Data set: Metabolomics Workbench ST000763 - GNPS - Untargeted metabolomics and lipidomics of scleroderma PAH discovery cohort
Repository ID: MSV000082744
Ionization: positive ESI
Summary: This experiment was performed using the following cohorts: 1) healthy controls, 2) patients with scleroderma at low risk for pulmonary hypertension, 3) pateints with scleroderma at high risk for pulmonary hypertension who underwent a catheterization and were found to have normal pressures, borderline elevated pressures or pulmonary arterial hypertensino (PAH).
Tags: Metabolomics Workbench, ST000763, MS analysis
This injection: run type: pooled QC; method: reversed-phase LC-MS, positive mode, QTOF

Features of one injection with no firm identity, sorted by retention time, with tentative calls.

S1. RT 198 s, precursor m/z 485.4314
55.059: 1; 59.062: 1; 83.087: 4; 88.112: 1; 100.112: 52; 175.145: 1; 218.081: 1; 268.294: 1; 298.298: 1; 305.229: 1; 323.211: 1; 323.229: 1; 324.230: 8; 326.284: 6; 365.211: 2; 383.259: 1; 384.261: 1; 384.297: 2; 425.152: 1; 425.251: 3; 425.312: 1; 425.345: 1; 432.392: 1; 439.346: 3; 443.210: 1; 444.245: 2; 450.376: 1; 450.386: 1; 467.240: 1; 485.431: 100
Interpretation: Best ion formula, uncertain: C28H57N2O4+. A better scan would help confirm this. Estimated probability 0.82.

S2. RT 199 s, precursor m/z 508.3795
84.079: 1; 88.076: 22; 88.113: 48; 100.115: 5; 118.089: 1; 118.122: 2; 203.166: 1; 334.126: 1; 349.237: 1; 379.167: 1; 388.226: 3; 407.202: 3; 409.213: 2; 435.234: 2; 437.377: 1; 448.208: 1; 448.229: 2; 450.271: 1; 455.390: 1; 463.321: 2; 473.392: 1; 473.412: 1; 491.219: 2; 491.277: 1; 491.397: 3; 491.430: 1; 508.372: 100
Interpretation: By mass alone: 88.113 C5H14N+, 88.076 C4H10NO+. Formula candidates: C33H50NO3+ (42% of fragment height).

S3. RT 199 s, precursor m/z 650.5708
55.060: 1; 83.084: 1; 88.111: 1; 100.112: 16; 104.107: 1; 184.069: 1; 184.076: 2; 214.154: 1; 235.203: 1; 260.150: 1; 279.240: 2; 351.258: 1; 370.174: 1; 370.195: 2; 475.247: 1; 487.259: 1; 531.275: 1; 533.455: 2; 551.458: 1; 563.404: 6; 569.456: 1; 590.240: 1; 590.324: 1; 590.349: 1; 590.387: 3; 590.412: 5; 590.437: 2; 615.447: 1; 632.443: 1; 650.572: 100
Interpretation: Best ion formula, uncertain: C40H76NO5+. Estimated probability 0.52.
